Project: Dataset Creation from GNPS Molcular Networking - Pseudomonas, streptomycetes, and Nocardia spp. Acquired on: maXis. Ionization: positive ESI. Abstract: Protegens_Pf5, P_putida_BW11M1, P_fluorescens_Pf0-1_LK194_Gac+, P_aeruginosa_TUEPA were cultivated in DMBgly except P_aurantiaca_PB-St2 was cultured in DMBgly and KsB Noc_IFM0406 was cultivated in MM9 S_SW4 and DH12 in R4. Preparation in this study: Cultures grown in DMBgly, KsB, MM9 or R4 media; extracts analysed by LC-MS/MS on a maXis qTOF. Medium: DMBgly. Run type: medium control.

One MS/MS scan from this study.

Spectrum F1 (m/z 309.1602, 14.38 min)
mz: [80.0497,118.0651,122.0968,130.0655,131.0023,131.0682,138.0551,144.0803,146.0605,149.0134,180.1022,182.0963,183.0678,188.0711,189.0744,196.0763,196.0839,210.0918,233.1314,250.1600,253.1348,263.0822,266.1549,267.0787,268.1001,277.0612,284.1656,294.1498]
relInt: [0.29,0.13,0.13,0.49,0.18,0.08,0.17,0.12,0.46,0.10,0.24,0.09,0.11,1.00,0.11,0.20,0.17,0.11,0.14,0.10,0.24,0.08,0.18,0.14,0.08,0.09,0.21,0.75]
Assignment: Mass differences fit HNCO to 266.1549. Tentative formulas, best first: C19H21N2O2+, score 0.57. If right, neutral C19H20N2O2, [M+H]+. If C19H21N2O2+: fragments: 266.1549 C18H20NO+, 253.1348 C16H17N2O+, 250.1600 C18H20N+, 210.0918 C14H12NO+, 196.0763 C13H10NO+, 188.0711 C11H10NO2+, 182.0963 C13H12N+, 180.1022 C10H14NO2+, 146.0605 C9H8NO+, 144.0803 C10H10N+, 138.0551 C7H8NO2+, 130.0655 C9H8N+, 122.0968 C8H12N+, 118.0651 C8H8N+, 80.0497 C5H6N+. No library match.
